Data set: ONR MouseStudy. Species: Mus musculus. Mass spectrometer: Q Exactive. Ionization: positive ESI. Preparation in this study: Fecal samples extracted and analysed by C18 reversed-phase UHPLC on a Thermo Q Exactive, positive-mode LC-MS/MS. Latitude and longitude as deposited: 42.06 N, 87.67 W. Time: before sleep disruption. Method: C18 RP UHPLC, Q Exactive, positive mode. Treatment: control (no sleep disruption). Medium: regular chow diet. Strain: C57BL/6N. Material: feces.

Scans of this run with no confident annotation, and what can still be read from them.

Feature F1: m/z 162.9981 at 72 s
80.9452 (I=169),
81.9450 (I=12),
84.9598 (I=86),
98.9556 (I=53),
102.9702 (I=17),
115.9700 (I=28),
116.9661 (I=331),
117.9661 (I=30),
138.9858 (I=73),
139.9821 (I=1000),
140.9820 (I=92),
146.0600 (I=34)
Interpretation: Likely inorganic or metal-containing ion. Estimated probability 0.80.

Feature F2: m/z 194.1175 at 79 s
58.0656 (I=135) <C3H8N+ (loss of C8H8O2)>,
59.0495 (I=7),
84.0808 (I=20) <C5H10N+ (loss of C6H6O2)>,
89.0598 (I=8),
107.0491 (I=19),
133.1015 (I=7),
135.0440 (I=478) <C8H7O2+ (loss of C3H9N)>,
136.0476 (I=46),
138.0658 (I=10),
141.9706 (I=18),
169.9736 (I=10),
170.9729 (I=25),
177.0546 (I=8),
194.1175 (I=1000) <C11H16NO2+ (precursor)>
Interpretation: Ion C11H16NO2+, likely [M]+ of C11H16NO2; structure open. Estimated probability 0.86.
Possible structures for C11H16NO2 [M]+ (probability): (4-carboxyphenyl)methyl-trimethylazanium, C[N+](C)(C)Cc1ccc(C(=O)O)cc1: 56%; (3-carboxyphenyl)methyl-trimethylazanium, C[N+](C)(C)Cc1cccc(C(=O)O)c1: 6%; none of these: 38%

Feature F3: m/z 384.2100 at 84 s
70.0656 (I=179) <C4H8N+>,
72.0811 (I=88) <C4H10N+>,
84.0807 (I=148) <C5H10N+>,
86.0967 (I=96) <C5H12N+>,
95.0604 (I=70) <C5H7N2+>,
110.0713 (I=358) <C5H8N3+>,
116.0710 (I=39) <C5H10NO2+>,
130.0863 (I=40) <C6H12NO2+>,
136.0753 (I=41) <C8H10NO+>,
156.0772 (I=200) <C6H10N3O2+>,
203.1178 (I=89) <C12H15N2O+ (loss of C6H15NO5)>,
338.2073 (I=314) <C17H28N3O4+ (loss of CH2O2)>,
339.2098 (I=48),
384.2132 (I=1000) <C18H30N3O6+ (precursor)>
Interpretation: Ion C18H30N3O6+, likely [M+H]+ of C18H29N3O6; structure open. Estimated probability 0.73.
Possible structures for C18H29N3O6 [M+H]+ (probability): CCCNC(=O)C1OC1C(=O)NC(C(=O)N1CCCC1C(=O)O)C(C)CC: 19%; none of these: 81%

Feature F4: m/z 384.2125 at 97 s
70.0655 (I=141) <C4H8N+>,
72.0811 (I=52) <C4H10N+>,
84.0809 (I=111) <C5H10N+>,
86.0967 (I=73) <C5H12N+>,
95.0605 (I=49) <C5H7N2+>,
110.0713 (I=214) <C5H8N3+>,
156.0769 (I=81) <C6H10N3O2+>,
164.0704 (I=70) <C9H10NO2+>,
182.0813 (I=55) <C9H12NO3+>,
293.1857 (I=110) <C16H25N2O3+ (loss of C2H5NO3)>,
320.1967 (I=42) <C17H26N3O3+ (loss of CH2O2 + H2O)>,
338.2071 (I=346) <C17H28N3O4+ (loss of CH2O2)>,
339.2119 (I=63),
384.2131 (I=1000) <C18H30N3O6+ (precursor)>
Interpretation: Ion C18H30N3O6+, likely [M+H]+ of C18H29N3O6; structure open. Estimated probability 0.75.
Possible structures for C18H29N3O6 [M+H]+ (probability): CCCNC(=O)C1OC1C(=O)NC(C(=O)N1CCCC1C(=O)O)C(C)CC: 19%; none of these: 81%

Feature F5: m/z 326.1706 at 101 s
70.0654 (I=38),
71.0859 (I=36),
84.0810 (I=29),
86.0965 (I=51) <C5H12N+>,
95.0605 (I=35),
99.0805 (I=22),
110.0713 (I=117) <C5H8N3+>,
253.1547 (I=41) <C13H21N2O3+ (loss of C2H3NO2)>,
262.1548 (I=74) <C14H20N3O2+ (loss of CH2O2 + H2O)>,
265.1543 (I=66) <C14H21N2O3+ (loss of CH3NO2)>,
280.1652 (I=1000) <C14H22N3O3+ (loss of CH2O2)>,
281.1698 (I=165),
282.1804 (I=24),
326.1707 (I=870) <C15H24N3O5+ (precursor)>
Interpretation: Ion C15H24N3O5+, likely [M+H]+ of C15H23N3O5; structure open. Likely class: Carboxylic acids and derivatives. Estimated probability 0.81.
Possible structures for C15H23N3O5 [M+H]+ (probability): O=C(O)CCCCCCCC(=O)NC(Cc1cnc[nH]1)C(=O)O (in silico): 20%; none of these: 80%

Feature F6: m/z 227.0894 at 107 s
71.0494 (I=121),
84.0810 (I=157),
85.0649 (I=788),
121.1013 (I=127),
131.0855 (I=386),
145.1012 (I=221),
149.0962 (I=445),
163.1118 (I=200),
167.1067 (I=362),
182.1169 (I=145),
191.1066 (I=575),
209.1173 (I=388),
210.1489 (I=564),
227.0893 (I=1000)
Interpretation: By mass alone: 84.0810 C5H10N+. Often a marker: 84.0810 (lysine or pipecolate immonium); isomers are possible.

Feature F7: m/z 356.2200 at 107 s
70.0655 (I=209) <C4H8N+>,
72.0810 (I=104) <C4H10N+>,
84.0809 (I=199) <C5H10N+>,
86.0966 (I=167) <C5H12N+>,
95.0605 (I=70) <C5H7N2+>,
110.0714 (I=403) <C5H8N3+>,
116.0707 (I=242) <C5H10NO2+>,
142.0972 (I=114) <C6H12N3O+>,
156.0771 (I=185) <C6H10N3O2+>,
224.1398 (I=67) <C11H18N3O2+ (loss of C6H12O3)>,
253.1374 (I=73),
310.2119 (I=269) <C16H28N3O3+ (loss of CH2O2)>,
311.2155 (I=82),
356.2195 (I=1000) <C17H30N3O5+ (precursor)>
Interpretation: Best ion formula, uncertain: C17H30N3O5+. This scan alone may not settle the call. Estimated probability 0.61.

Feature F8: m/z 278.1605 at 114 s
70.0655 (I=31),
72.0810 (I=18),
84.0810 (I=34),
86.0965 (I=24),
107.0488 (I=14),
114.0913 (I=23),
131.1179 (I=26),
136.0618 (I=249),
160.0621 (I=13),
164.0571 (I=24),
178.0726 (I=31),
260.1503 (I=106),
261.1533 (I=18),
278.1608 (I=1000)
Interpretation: Precursor loses H2O to 260.1503. By mass alone: 86.0965 C5H12N+, 84.0810 C5H10N+, 72.0810 C4H10N+, 70.0655 C4H8N+.

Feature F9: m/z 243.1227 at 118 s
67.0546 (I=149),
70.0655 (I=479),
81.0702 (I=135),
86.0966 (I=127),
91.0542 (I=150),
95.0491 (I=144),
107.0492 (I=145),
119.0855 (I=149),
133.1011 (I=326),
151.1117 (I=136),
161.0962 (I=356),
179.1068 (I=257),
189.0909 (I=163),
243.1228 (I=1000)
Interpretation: Precursor loses 3 H2O to 189.0909, CH2O2 + H2O to 179.1068, C6H10O5 to 81.0702. By mass alone: 119.0855 C9H11+, 91.0542 C7H7+, 86.0966 C5H12N+, 81.0702 C6H9+, 70.0655 C4H8N+, 67.0546 C5H7+. Often a marker: 91.0542 (benzyl or tropylium), 86.0966 (leucine or isoleucine immonium), 70.0655 (proline immonium); isomers are possible.

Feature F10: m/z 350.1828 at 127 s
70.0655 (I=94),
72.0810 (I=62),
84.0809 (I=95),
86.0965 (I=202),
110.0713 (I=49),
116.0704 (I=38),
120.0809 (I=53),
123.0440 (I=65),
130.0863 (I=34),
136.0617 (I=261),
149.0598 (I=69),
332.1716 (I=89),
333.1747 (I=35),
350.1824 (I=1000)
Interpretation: Precursor loses H2O to 332.1716. By mass alone: 120.0809 C8H10N+, 116.0704 C5H10NO2+, 86.0965 C5H12N+, 84.0809 C5H10N+, 72.0810 C4H10N+, 70.0655 C4H8N+. Often a marker: 120.0809 (phenylalanine immonium), 86.0965 (leucine or isoleucine immonium), 84.0809 (lysine or pipecolate immonium); isomers are possible.

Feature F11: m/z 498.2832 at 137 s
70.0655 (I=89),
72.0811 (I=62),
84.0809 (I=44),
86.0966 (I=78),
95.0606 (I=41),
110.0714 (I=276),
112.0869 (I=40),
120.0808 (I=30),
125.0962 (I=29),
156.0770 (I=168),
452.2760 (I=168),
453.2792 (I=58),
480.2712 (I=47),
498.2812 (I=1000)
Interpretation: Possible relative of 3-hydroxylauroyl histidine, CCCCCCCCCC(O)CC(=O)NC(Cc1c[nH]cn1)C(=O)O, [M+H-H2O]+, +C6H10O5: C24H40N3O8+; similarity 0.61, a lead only. Tentative formulas, best first: C24H40N3O8+ (95% of fragment height). Precursor loses H2O to 480.2712, CH2O2 to 452.2760. By mass alone: 120.0808 C8H10N+, 95.0606 C5H7N2+, 86.0966 C5H12N+, 84.0809 C5H10N+, 72.0811 C4H10N+, 70.0655 C4H8N+. Often a marker: 86.0966 (leucine or isoleucine immonium), 84.0809 (lysine or pipecolate immonium), 70.0655 (proline immonium); isomers are possible.

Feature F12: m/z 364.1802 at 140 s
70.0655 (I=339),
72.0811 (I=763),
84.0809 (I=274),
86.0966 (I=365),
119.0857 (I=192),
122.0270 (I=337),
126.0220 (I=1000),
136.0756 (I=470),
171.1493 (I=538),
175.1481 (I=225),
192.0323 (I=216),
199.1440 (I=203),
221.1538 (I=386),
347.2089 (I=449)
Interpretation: By mass alone: 119.0857 C9H11+, 86.0966 C5H12N+, 84.0809 C5H10N+, 72.0811 C4H10N+, 70.0655 C4H8N+. Often a marker: 86.0966 (leucine or isoleucine immonium), 84.0809 (lysine or pipecolate immonium), 70.0655 (proline immonium); isomers are possible.

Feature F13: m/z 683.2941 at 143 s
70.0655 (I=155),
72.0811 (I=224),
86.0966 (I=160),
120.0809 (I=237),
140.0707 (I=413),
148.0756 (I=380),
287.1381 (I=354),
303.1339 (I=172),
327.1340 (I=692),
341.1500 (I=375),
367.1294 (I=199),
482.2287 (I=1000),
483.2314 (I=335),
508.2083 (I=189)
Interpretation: By mass alone: 120.0809 C8H10N+, 86.0966 C5H12N+, 72.0811 C4H10N+, 70.0655 C4H8N+. Often a marker: 120.0809 (phenylalanine immonium), 86.0966 (leucine or isoleucine immonium), 70.0655 (proline immonium); isomers are possible.

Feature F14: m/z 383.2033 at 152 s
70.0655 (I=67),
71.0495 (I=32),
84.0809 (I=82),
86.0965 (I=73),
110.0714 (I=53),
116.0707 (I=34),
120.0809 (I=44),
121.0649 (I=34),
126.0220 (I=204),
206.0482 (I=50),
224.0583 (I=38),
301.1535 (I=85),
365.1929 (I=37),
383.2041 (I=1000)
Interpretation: Precursor loses H2O to 365.1929. By mass alone: 120.0809 C8H10N+, 116.0707 C5H10NO2+, 86.0965 C5H12N+, 84.0809 C5H10N+, 71.0495 C4H7O+, 70.0655 C4H8N+. Often a marker: 120.0809 (phenylalanine immonium), 86.0965 (leucine or isoleucine immonium), 84.0809 (lysine or pipecolate immonium); isomers are possible.

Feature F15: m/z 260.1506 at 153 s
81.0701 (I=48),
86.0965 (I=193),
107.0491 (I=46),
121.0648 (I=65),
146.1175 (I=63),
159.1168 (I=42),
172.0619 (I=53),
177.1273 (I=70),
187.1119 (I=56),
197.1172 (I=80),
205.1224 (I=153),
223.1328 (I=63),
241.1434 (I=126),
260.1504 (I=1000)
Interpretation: By mass alone: 86.0965 C5H12N+, 81.0701 C6H9+. Often a marker: 86.0965 (leucine or isoleucine immonium); isomers are possible.

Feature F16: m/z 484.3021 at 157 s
70.0654 (I=70) <C4H8N+>,
72.0811 (I=56) <C4H10N+>,
84.0809 (I=109) <C5H10N+>,
86.0965 (I=97) <C5H12N+>,
95.0604 (I=57) <C5H7N2+>,
110.0713 (I=498) <C5H8N3+>,
120.0806 (I=71) <C8H10N+>,
156.0769 (I=352) <C6H10N3O2+>,
236.1758 (I=122) <C13H22N3O+>,
282.1806 (I=192) <C14H24N3O3+>,
438.2970 (I=77) <C23H40N3O5+ (loss of CH2O2)>,
448.2812 (I=104) <C24H38N3O5+ (loss of 2 H2O)>,
466.2921 (I=83) <C24H40N3O6+ (loss of H2O)>,
484.3018 (I=1000) <C24H42N3O7+ (precursor)>
Interpretation: Best ion formula, uncertain: C24H42N3O7+. Estimated probability 0.62.

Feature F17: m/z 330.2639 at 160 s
70.0655 (I=105) <C4H8N+>,
84.0809 (I=190) <C5H10N+>,
86.0966 (I=135) <C5H12N+>,
107.0492 (I=77) <C7H7O+>,
121.1013 (I=71),
123.0440 (I=270) <C7H7O2+>,
144.1017 (I=145) <C7H14NO2+ (loss of C11H22O2)>,
149.0599 (I=120) <C9H9O2+ (loss of C9H27NO2)>,
269.0805 (I=249),
294.2421 (I=196) <C18H32NO2+ (loss of 2 H2O)>,
311.0897 (I=124),
312.2522 (I=226) <C18H34NO3+ (loss of H2O)>,
313.1102 (I=111),
330.2634 (I=1000) <C18H36NO4+ (precursor)>
Interpretation: Ion C18H36NO4+, likely [M+H]+ of C18H35NO4; structure open. Estimated probability 0.77.

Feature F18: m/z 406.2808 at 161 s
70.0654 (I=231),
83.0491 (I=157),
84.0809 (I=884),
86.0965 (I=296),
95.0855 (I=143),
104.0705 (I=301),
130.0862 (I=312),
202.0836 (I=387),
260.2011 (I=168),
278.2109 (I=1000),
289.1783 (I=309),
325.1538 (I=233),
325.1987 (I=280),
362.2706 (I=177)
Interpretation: Tentative formulas, best first: C20H40NO7+ (91% of fragment height). Under C20H40NO7+: fragment formulas: 325.1987 C18H29O5+, 289.1783 C18H25O3+, 278.2109 C17H28NO2+, 260.2011 C17H26NO+, 95.0855 C7H11+, 83.0491 C5H7O+.

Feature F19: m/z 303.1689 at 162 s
70.0654 (I=27),
81.0699 (I=35),
84.0809 (I=149) <C5H10N+>,
85.0397 (I=72) <C3H5N2O+>,
95.0855 (I=25),
110.0712 (I=24),
120.0806 (I=23),
124.0756 (I=220) <C7H10NO+ (loss of C10H13NO2)>,
138.0909 (I=32),
158.0602 (I=59) <C10H8NO+ (loss of C7H15NO2)>,
180.1018 (I=1000) <C10H14NO2+ (loss of C7H9NO)>,
181.1053 (I=107),
257.1643 (I=91) <C16H21N2O+ (loss of CH2O2)>,
303.1682 (I=156) <C17H23N2O3+ (precursor)>
Interpretation: Best ion formula, uncertain: C17H23N2O3+. Estimated probability 0.53.

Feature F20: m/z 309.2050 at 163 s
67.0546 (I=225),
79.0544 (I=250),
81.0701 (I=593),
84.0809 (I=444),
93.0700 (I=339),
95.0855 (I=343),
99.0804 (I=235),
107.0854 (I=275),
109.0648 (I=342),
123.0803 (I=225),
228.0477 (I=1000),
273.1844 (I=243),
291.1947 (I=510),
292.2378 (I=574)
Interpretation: Precursor loses H2O to 291.1947, 2 H2O to 273.1844. By mass alone: 107.0854 C8H11+, 95.0855 C7H11+, 93.0700 C7H9+, 84.0809 C5H10N+, 81.0701 C6H9+, 79.0544 C6H7+, 67.0546 C5H7+. Often a marker: 84.0809 (lysine or pipecolate immonium); isomers are possible.

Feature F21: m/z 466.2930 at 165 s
70.0655 (I=276) <C4H8N+>,
72.0810 (I=284) <C4H10N+>,
81.0700 (I=97) <C6H9+>,
84.0809 (I=235) <C5H10N+>,
86.0965 (I=344) <C5H12N+>,
110.0713 (I=918) <C5H8N3+>,
116.0708 (I=88) <C5H10NO2+>,
120.0808 (I=168) <C8H10N+>,
126.0218 (I=108),
130.0862 (I=113) <C6H12NO2+>,
136.0759 (I=98) <C8H10NO+>,
156.0768 (I=1000) <C6H10N3O2+>,
448.2801 (I=215) <C24H38N3O5+ (loss of H2O)>,
466.2924 (I=746) <C24H40N3O6+ (precursor)>
Interpretation: Best ion formula, uncertain: C24H40N3O6+. Estimated probability 0.53.

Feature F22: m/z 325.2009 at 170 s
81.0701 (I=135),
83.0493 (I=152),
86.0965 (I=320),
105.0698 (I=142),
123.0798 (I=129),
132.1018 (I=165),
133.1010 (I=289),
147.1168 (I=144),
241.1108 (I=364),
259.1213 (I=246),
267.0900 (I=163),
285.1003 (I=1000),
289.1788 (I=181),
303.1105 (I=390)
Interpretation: Precursor loses 2 H2O to 289.1788. By mass alone: 147.1168 C11H15+, 105.0698 C8H9+, 86.0965 C5H12N+, 81.0701 C6H9+. Often a marker: 86.0965 (leucine or isoleucine immonium); isomers are possible.

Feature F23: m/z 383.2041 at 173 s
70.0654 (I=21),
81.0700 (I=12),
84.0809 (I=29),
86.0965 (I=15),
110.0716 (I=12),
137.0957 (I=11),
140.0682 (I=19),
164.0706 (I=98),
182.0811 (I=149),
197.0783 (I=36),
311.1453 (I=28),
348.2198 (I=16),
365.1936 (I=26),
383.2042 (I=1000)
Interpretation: Precursor loses H2O to 365.1936. By mass alone: 86.0965 C5H12N+, 84.0809 C5H10N+, 81.0700 C6H9+, 70.0654 C4H8N+. Often a marker: 84.0809 (lysine or pipecolate immonium); isomers are possible.

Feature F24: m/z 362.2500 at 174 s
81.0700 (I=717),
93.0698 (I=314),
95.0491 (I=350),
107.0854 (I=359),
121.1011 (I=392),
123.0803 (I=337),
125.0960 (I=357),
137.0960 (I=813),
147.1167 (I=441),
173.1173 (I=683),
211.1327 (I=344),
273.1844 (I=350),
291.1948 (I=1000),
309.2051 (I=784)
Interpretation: By mass alone: 147.1167 C11H15+, 107.0854 C8H11+, 93.0698 C7H9+, 81.0700 C6H9+.

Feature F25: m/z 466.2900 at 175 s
70.0654 (I=117) <C4H8N+>,
72.0811 (I=75) <C4H10N+>,
84.0809 (I=67) <C5H10N+>,
86.0964 (I=101) <C5H12N+>,
89.0597 (I=115),
95.0602 (I=70) <C5H7N2+>,
110.0713 (I=618) <C5H8N3+>,
112.0869 (I=43) <C5H10N3+>,
133.0859 (I=57),
156.0768 (I=565) <C6H10N3O2+>,
282.1807 (I=43) <C14H24N3O3+ (loss of C10H16O3)>,
420.2851 (I=132) <C23H38N3O4+ (loss of CH2O2)>,
448.2802 (I=41) <C24H38N3O5+ (loss of H2O)>,
466.2912 (I=1000) <C24H40N3O6+ (precursor)>
Interpretation: Ion C24H40N3O6+, likely [M+H]+ of C24H39N3O6; structure open. Likely class: Carboxylic acids and derivatives. This scan alone may not settle the call. Estimated probability 0.74.

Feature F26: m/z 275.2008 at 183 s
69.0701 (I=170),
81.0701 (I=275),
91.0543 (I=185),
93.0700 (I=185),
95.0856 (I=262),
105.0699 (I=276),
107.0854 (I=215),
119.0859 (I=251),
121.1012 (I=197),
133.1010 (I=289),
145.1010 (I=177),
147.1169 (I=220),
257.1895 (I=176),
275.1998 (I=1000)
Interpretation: Precursor loses H2O to 257.1895. By mass alone: 147.1169 C11H15+, 145.1010 C11H13+, 119.0859 C9H11+, 107.0854 C8H11+, 105.0699 C8H9+, 95.0856 C7H11+, 93.0700 C7H9+, 91.0543 C7H7+, 81.0701 C6H9+, 69.0701 C5H9+. Often a marker: 91.0543 (benzyl or tropylium); isomers are possible.

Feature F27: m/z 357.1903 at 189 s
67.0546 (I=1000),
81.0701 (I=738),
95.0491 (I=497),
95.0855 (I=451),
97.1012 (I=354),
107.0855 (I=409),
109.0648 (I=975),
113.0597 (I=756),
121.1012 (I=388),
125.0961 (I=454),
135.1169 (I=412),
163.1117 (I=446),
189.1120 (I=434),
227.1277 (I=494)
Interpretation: By mass alone: 135.1169 C10H15+, 107.0855 C8H11+, 97.1012 C7H13+, 95.0855 C7H11+, 81.0701 C6H9+, 67.0546 C5H7+.

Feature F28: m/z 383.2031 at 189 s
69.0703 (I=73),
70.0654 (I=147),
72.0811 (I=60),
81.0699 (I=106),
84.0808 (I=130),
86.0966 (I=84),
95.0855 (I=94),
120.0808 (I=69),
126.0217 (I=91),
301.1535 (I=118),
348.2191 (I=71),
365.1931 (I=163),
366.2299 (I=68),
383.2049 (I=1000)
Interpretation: Tentative formulas, best first: C15H31N2O9+ (86% of fragment height). Precursor loses H2O to 365.1931. By mass alone: 120.0808 C8H10N+, 95.0855 C7H11+, 86.0966 C5H12N+, 84.0808 C5H10N+, 81.0699 C6H9+, 72.0811 C4H10N+, 70.0654 C4H8N+, 69.0703 C5H9+. Often a marker: 120.0808 (phenylalanine immonium), 86.0966 (leucine or isoleucine immonium), 84.0808 (lysine or pipecolate immonium); isomers are possible.

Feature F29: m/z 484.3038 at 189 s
70.0655 (I=243) <C4H8N+>,
81.0701 (I=129) <C6H9+>,
84.0809 (I=346) <C5H10N+>,
86.0965 (I=323) <C5H12N+>,
95.0856 (I=143) <C7H11+>,
107.0853 (I=124) <C8H11+>,
109.1012 (I=140) <C8H13+>,
110.0712 (I=423) <C5H8N3+>,
140.0682 (I=245),
156.0769 (I=243) <C6H10N3O2+>,
359.1597 (I=541),
360.1656 (I=140),
466.2913 (I=223) <C24H40N3O6+ (loss of H2O)>,
484.3020 (I=1000) <C24H42N3O7+ (precursor)>
Interpretation: Ion C24H42N3O7+, likely [M+H]+ of C24H41N3O7; structure open. This scan alone may not settle the call. Estimated probability 0.72.
